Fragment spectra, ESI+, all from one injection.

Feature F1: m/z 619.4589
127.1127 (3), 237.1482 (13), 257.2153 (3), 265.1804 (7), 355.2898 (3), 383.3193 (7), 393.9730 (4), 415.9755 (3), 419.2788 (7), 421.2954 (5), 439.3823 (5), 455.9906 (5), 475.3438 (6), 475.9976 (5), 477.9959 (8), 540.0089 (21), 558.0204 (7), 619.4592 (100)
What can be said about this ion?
Tentative composition C35H64NaO7+. This scan alone may not settle the call. Eluted at 659 s.
Peak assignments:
  127.1127: C8H15O+
  355.2898: C21H39O4+
  383.3193: C23H43O4+
  419.2788: C23H40NaO5+
  475.3438: C27H48NaO5+
  619.4592: C35H64NaO7+ precursor

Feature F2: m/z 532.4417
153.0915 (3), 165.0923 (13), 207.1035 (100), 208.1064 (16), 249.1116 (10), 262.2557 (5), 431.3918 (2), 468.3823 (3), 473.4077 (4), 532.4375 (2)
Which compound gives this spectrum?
Ion C33H58NO4+, likely [M+NH4]+ of C33H54O4; structure open. This scan alone may not settle the call. Eluted at 661 s.
Chance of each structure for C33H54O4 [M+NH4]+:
  C=C(CCCC(C)CCCC(C)CCCC(C)C)CCc1c(C)c(OC(C)=O)c(C)c(C)c1OC(C)=O (in silico) (0.10)
  CCCCCCCCCCCCCCCCC(C)=CCc1c(C)c(OC(C)=O)c(C)c(C)c1OC(C)=O (0.05)
  not listed (0.85)
Peak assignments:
  165.0923: C10H13O2+
  207.1035: C12H15O3+
  249.1116: C14H17O4+
  262.2557: C18H32N+
  532.4375: C33H58NO4+ precursor

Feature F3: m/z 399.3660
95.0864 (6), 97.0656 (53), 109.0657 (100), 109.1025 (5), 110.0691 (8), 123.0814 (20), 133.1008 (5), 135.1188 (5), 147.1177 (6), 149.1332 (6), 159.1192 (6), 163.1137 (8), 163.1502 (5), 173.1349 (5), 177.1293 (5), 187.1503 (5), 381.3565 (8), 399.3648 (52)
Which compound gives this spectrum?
Tentatively campest-4-en-3-one, CC(C)C(C)CCC(C)C1CCC2C3CCC4=CC(=O)CCC4(C)C3CCC12C (C28H46O, [M+H]+). Likely class: Steroids and steroid derivatives. Eluted at 662 s.
Chance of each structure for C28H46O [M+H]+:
  campest-4-en-3-one, CC(C)C(C)CCC(C)C1CCC2C3CCC4=CC(=O)CCC4(C)C3CCC12C (0.69)
  CCC(C)CCCC(C)C1CCC2C3CCC4=CC(=O)CCC4(C)C3CCC12C (0.03)
  not listed (0.28)
Peak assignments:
  95.0864: C7H11+
  97.0656: C6H9O+
  109.0657: C7H9O+
  109.1025: C8H13+
  123.0814: C8H11O+
  133.1008: C10H13+
  135.1188: C10H15+
  147.1177: C11H15+
  149.1332: C11H17+
  159.1192: C12H15+
  163.1137: C11H15O+
  163.1502: C12H19+
  173.1349: C13H17+
  177.1293: C12H17O+
  187.1503: C14H19+
  381.3565: C28H45+
  399.3648: C28H47O+ precursor

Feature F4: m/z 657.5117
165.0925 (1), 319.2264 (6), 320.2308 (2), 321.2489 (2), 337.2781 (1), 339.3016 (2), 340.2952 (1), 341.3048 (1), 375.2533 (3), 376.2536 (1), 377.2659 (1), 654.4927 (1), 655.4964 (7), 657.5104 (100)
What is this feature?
Composition C39H70NaO6+; not identified further. Eluted at 663 s.
Peak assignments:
  165.0925: C10H13O2+
  337.2781: C21H37O3+
  341.3048: C21H41O3+
  377.2659: C21H38NaO4+
  657.5104: C39H70NaO6+ precursor

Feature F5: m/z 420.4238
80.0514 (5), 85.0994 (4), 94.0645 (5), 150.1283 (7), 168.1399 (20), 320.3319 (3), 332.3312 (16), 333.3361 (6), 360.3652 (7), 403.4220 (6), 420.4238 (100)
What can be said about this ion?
Tentative formulas, best first: C28H54NO+, score 0.66. Top candidate: [M+H]+ of C28H53NO. Assuming C28H54NO+: assigned ions: 360.3652 C25H46N+, 332.3312 C23H42N+, 320.3319 C22H42N+, 168.1399 C10H18NO+, 150.1283 C10H16N+, 94.0645 C6H8N+, 80.0514 C5H6N+. Eluted at 667 s.

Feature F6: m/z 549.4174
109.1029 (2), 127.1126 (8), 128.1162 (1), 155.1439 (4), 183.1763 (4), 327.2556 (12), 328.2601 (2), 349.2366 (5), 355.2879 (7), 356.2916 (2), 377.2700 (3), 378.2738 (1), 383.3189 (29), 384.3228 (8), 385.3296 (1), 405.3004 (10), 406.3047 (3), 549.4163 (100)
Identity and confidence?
Ion C31H58NaO6+, likely [M+Na]+ of C31H58O6; structure open. Likely class: Glycerolipids. This scan alone may not settle the call. Eluted at 669 s.
Peak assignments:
  109.1029: C8H13+
  127.1126: C8H15O+
  155.1439: C10H19O+
  183.1763: C12H23O+
  349.2366: C19H34NaO4+
  355.2879: C21H39O4+
  377.2700: C21H38NaO4+
  405.3004: C23H42NaO4+
  549.4163: C31H58NaO6+ precursor

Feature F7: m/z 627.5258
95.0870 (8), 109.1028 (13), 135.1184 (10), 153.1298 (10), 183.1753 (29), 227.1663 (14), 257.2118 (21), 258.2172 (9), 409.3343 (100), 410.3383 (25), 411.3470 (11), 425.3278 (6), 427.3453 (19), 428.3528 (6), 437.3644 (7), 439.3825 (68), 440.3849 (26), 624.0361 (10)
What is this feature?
Tentative composition C37H71O7+. Eluted at 674 s.
Peak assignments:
  95.0870: C7H11+
  109.1028: C8H13+
  135.1184: C10H15+
  153.1298: C10H17O+
  183.1753: C12H23O+
  227.1663: C13H23O3+
  257.2118: C15H29O3+
  409.3343: C25H45O4+
  411.3470: C25H47O4+
  425.3278: C25H45O5+
  427.3453: C25H47O5+
  437.3644: C27H49O4+
  439.3825: C27H51O4+

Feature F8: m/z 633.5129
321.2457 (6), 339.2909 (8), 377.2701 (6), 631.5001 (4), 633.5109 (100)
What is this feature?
Tentatively the lipid HexCer 28:1;O2 (C34H65NO8, [M+NH4]+). This scan alone may not settle the call. Eluted at 676 s.
Peak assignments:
  321.2457: C20H33O3+
  339.2909: C21H39O3+
  377.2701: C18H37N2O6+
  633.5109: C34H69N2O8+ precursor

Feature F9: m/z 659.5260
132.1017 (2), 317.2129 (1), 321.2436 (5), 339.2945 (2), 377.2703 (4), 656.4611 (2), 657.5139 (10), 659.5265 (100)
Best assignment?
Tentative composition C39H72NaO6+. This scan alone may not settle the call. Eluted at 677 s.

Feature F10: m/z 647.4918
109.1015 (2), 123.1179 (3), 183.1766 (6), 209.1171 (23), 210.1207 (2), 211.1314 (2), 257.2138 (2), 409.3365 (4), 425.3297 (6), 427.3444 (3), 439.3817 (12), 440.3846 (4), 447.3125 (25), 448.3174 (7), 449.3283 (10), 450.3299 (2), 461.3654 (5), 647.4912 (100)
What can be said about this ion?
Tentative composition C37H68NaO7+. Eluted at 680 s.
Peak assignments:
  109.1015: C8H13+
  123.1179: C9H15+
  183.1766: C12H23O+
  211.1314: C10H20NaO3+
  257.2138: C15H29O3+
  409.3365: C25H45O4+
  447.3125: C25H44NaO5+
  647.4912: C37H68NaO7+ precursor

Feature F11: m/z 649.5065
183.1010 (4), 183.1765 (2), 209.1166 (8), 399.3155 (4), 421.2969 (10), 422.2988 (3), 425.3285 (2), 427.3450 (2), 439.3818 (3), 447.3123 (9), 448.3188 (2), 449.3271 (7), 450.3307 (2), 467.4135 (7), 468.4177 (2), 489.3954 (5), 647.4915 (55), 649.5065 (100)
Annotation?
Tentative formulas, best first: C39H69O7+, score 0.65. Top candidate: [M+H]+ of C39H68O7. Assuming C39H69O7+: fragments: 489.3954 C31H53O4+, 467.4135 C29H55O4+, 449.3271 C27H45O5+, 447.3123 C27H43O5+, 439.3818 C27H51O4+, 427.3450 C25H47O5+, 421.2969 C25H41O5+, 399.3155 C23H43O5+, 209.1166 C12H17O3+, 183.1765 C12H23O+, 183.1010 C10H15O3+. Eluted at 682 s.

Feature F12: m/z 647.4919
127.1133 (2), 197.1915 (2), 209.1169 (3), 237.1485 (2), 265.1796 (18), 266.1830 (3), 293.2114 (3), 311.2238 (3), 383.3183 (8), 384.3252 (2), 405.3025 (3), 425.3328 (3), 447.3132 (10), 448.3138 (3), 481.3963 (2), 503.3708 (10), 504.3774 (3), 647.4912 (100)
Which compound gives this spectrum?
Tentative composition C37H68NaO7+. Eluted at 687 s.
Peak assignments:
  127.1133: C8H15O+
  197.1915: C13H25O+
  447.3132: C25H44NaO5+
  503.3708: C29H52NaO5+
  647.4912: C37H68NaO7+ precursor

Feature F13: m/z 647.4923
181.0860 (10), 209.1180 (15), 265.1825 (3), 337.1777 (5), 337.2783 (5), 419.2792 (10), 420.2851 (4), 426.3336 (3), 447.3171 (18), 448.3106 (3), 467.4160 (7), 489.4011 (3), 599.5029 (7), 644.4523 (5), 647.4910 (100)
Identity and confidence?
Tentative composition C37H68NaO7+. This scan alone may not settle the call. Eluted at 692 s.
Peak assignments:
  265.1825: C16H25O3+
  337.2783: C21H37O3+
  419.2792: C23H40NaO5+
  467.4160: C29H55O4+
  489.4011: C31H53O4+
  647.4910: C37H68NaO7+ precursor

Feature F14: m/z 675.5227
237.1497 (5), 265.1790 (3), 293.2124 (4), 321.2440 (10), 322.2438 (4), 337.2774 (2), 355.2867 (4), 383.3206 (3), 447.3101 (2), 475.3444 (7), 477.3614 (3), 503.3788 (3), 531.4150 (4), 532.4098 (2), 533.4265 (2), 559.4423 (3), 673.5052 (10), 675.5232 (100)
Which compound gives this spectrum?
Tentative composition C39H72NaO7+. Eluted at 693 s.
Peak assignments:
  337.2774: C21H37O3+
  383.3206: C23H43O4+
  447.3101: C25H44NaO5+
  475.3444: C27H48NaO5+
  533.4265: C33H57O5+
  675.5232: C39H72NaO7+ precursor

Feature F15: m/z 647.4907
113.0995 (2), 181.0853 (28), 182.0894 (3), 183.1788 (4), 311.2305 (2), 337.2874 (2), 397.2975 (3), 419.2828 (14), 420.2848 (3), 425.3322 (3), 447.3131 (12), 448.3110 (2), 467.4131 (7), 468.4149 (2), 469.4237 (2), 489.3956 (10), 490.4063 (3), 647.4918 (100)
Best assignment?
Tentative composition C37H68NaO7+. Eluted at 695 s.
Peak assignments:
  419.2828: C23H40NaO5+
  425.3322: C25H45O5+
  447.3131: C25H44NaO5+
  469.4237: C29H57O4+
  647.4918: C37H68NaO7+ precursor

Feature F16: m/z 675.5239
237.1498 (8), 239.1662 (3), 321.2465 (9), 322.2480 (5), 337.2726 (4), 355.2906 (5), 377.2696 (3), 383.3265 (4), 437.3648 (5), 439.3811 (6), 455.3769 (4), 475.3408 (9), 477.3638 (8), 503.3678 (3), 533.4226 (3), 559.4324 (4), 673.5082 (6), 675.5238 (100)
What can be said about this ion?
Tentative composition C39H72NaO7+. Eluted at 696 s.
Peak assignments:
  237.1498: C14H21O3+
  239.1662: C14H23O3+
  321.2465: C20H33O3+
  383.3265: C25H44NaO+
  475.3408: C27H48NaO5+
  477.3638: C29H49O5+
  503.3678: C29H52NaO5+
  559.4324: C33H60NaO5+
  675.5238: C39H72NaO7+ precursor

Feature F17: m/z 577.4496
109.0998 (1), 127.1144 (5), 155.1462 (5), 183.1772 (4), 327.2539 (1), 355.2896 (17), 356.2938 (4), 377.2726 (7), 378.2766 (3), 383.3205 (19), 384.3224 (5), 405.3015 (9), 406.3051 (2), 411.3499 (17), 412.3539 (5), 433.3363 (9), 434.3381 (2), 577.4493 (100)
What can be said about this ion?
Tentative composition C33H62NaO6+. Eluted at 697 s.
Peak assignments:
  355.2896: C21H39O4+
  383.3205: C23H43O4+
  405.3015: C23H42NaO4+
  577.4493: C33H62NaO6+ precursor

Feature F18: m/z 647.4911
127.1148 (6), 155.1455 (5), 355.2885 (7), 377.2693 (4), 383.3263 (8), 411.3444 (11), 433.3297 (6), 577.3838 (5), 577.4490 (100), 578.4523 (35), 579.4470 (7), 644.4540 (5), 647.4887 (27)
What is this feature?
Tentative formulas, best first: C39H67O7+, score 0.51. Top candidate: [M+H]+ of C39H66O7. Assuming C39H67O7+: fragments: 579.4470 C38H59O4+, 577.4490 C35H61O6+, 433.3297 C27H45O4+, 411.3444 C25H47O4+, 377.2693 C23H37O4+, 355.2885 C21H39O4+, 155.1455 C10H19O+. Eluted at 698 s.

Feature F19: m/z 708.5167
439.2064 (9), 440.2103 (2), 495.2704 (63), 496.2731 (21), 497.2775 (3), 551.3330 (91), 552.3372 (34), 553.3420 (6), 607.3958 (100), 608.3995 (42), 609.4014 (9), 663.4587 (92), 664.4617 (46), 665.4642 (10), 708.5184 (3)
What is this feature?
Losses from the precursor: C2H7N to 663.4587. Tentative formulas, best first: C37H75NO9P+, score 0.16. Eluted at 705 s.

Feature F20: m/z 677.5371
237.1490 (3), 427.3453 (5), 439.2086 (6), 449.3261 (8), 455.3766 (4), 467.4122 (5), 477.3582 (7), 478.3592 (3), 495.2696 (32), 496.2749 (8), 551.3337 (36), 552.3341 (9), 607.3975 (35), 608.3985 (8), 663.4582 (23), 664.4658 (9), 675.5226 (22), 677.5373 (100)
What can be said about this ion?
Tentative composition C39H74NaO7+. Eluted at 706 s.

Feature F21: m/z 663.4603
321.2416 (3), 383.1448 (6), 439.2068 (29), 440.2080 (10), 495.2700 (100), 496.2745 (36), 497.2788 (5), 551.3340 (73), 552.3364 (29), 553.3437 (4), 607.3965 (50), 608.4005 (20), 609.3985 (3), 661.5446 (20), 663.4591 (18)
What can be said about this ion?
Likely Tris(2,4-di-tert-butylphenyl)phosphate, CC(C)(C)c1ccc(OP(=O)(Oc2ccc(C(C)(C)C)cc2C(C)(C)C)Oc2ccc(C(C)(C)C)cc2C(C)(C)C)c(C(C)(C)C)c1 (C42H63O4P, [M+H]+). Likely class: Organic phosphoric acids and derivatives. Eluted at 707 s.
Chance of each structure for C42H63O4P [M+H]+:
  Tris(2,4-di-tert-butylphenyl)phosphate, CC(C)(C)c1ccc(OP(=O)(Oc2ccc(C(C)(C)C)cc2C(C)(C)C)Oc2ccc(C(C)(C)C)cc2C(C)(C)C)c(C(C)(C)C)c1 (0.84)
  not listed (0.16)
Peak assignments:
  383.1448: C22H24O4P+
  439.2068: C26H32O4P+
  495.2700: C30H40O4P+
  551.3340: C34H48O4P+
  553.3437: C34H50O4P+
  607.3965: C38H56O4P+
  663.4591: C42H64O4P+ precursor

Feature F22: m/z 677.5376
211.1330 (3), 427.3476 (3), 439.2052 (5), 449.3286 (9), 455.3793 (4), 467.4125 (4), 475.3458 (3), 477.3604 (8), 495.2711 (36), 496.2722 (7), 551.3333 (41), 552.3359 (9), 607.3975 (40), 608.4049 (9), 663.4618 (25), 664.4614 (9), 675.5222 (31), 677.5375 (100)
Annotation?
Tentative composition C39H74NaO7+. Eluted at 707 s.

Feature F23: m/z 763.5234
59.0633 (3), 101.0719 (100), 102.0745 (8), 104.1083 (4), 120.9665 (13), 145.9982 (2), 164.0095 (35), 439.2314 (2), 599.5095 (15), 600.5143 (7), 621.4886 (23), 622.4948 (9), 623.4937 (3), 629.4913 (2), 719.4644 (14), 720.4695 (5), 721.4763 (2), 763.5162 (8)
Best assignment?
Tentative composition C42H77NaO8P+. This ion alone may not settle the call. Eluted at 708 s.

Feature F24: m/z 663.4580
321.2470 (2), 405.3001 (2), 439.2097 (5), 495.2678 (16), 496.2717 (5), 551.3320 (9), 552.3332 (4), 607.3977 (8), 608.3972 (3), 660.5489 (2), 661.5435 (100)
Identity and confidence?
Composition C42H64O4P+; not identified further. Much of the strong signal is not assigned to this ion. Eluted at 710 s.

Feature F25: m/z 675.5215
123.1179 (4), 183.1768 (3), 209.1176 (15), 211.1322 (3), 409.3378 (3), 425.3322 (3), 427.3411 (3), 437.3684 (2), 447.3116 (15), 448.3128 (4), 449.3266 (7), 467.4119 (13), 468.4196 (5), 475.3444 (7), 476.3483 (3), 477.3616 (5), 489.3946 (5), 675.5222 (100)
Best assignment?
Tentative composition C39H72NaO7+. Eluted at 713 s.
Peak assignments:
  123.1179: C9H15+
  183.1768: C12H23O+
  425.3322: C25H45O5+
  437.3684: C27H49O4+
  447.3116: C25H44NaO5+
  475.3444: C27H48NaO5+
  675.5222: C39H72NaO7+ precursor

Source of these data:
Source given for the study: food metagenome
Mass spectrometer: maXis
Sample: extract: ethanol; method: C18 RP-UHPLC, Bruker maXis Impact Q-TOF, positive mode LC-MS/MS; material: food and beverage
Dataset: Global Foodomics dataset 3500
Keywords: food
